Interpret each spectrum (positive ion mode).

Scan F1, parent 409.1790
strong (>30%): 160.043 [C6H10NO2S+] 217.064 [C8H13N2O3S+] 220.043 [C11H10NO2S+]
medium (5-30%): 70.066 [C4H8N+] 76.040 [C2H6NO2+] 87.027 [C4H7S+] 91.055 [C7H7+] 114.038 [C5H8NS+] 116.071 [C5H10NO2+] 132.102 [C6H14NO2+] 172.043 [C7H10NO2S+] 176.071 [C10H10NO2+] 203.082 [C11H11N2O2+] 250.144 [C14H20NO3+] 317.095 335.106 [C16H19N2O4S+ (loss of C4H10O)]
weak (<5%): 120.081 [C8H10N+] 143.064 [C6H11N2S+] 171.059 189.070 218.049 276.105
Identity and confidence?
Best ion formula, uncertain: C20H29N2O5S+. Retention time: 722 s.
Ranked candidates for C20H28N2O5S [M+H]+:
CCCCOC(=O)C(NC(=O)Cc1ccccc1)C1NC(C(=O)O)C(C)(C)S1 (in silico) (0.13)
none of these (0.87)

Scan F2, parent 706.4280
strong (>30%): 184.073 [C5H15NO4P+]
medium (5-30%): 86.097 [C5H12N+] 125.000 [C2H6O4P+]
weak (<5%): 98.984 104.107 672.417 706.429 [precursor]
Which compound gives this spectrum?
Best ion formula, uncertain: C35H65NO11P+. Retention time: 706 s.

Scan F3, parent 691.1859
strong (>30%): 253.131 357.088 358.091 359.087
medium (5-30%): 182.024 198.053 [C10H9NNaO2+] 199.056 254.135
weak (<5%): 81.071 83.086 86.097 152.837 184.020 184.074 225.064 239.078 255.139 329.095 497.825 529.453 614.461 656.338
Which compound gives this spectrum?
Best ion formula, uncertain: C32H36N4NaO8S2+. Retention time: 745 s.

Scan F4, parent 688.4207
strong (>30%): 184.074 [C5H15NO4P+]
medium (5-30%): 86.097 [C5H12N+] 125.000 [C2H6O4P+] 688.421 [precursor]
weak (<5%): 71.073 104.107 111.061 153.081 216.861 647.415
Best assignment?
Ion C35H63NO10P+, likely [M+H]+ of C35H62NO10P; structure open. Retention time: 724 s.

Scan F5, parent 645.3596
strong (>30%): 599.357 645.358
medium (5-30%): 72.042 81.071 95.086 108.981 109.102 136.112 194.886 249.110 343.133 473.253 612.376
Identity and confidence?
Mass differences fit CH2O2 to 599.357. By mass alone: 136.112 C9H14N+, 109.102 C8H13+, 95.086 C7H11+. No formula scored well. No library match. Retention time: 763 s.

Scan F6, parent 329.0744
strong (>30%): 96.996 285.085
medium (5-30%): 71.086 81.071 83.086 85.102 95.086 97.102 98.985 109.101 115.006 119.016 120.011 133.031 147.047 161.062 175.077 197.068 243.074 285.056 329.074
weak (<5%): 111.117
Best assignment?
Mass differences fit CO2 to 285.085, C3H2O3 to 243.074. By mass alone: 109.101 C8H13+, 97.102 C7H13+, 95.086 C7H11+, 85.102 C6H13+, 83.086 C6H11+, 81.071 C6H9+, 71.086 C5H11+. No formula scored well. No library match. Retention time: 704 s.

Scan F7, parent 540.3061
strong (>30%): 104.107 [C5H14NO+] 482.236
medium (5-30%): 86.097 [C5H12N+] 105.111 109.102 [C8H13+] 146.982 [C2H5NaO4P+] 190.993 481.234 [C23H39NaO7P+ (loss of C3H9N)] 513.109
weak (<5%): 81.071 [C6H9+] 87.101 91.919 95.087 [C7H11+] 107.087 [C8H11+] 119.086 123.042 128.998 264.929 266.922 327.104 427.888
Identity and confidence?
A weak lead: LPC 18:3, C26H48NO7P, [M+Na]+. Retention time: 696 s.

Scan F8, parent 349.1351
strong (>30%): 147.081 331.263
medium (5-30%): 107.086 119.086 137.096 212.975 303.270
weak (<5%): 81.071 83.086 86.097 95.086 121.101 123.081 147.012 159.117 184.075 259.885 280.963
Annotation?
Ion formula C22H22O2P+; adduct and structure open. Retention time: 728 s.

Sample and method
Source given for the study: Streptomyces
Acquired on: Q Exactive
Data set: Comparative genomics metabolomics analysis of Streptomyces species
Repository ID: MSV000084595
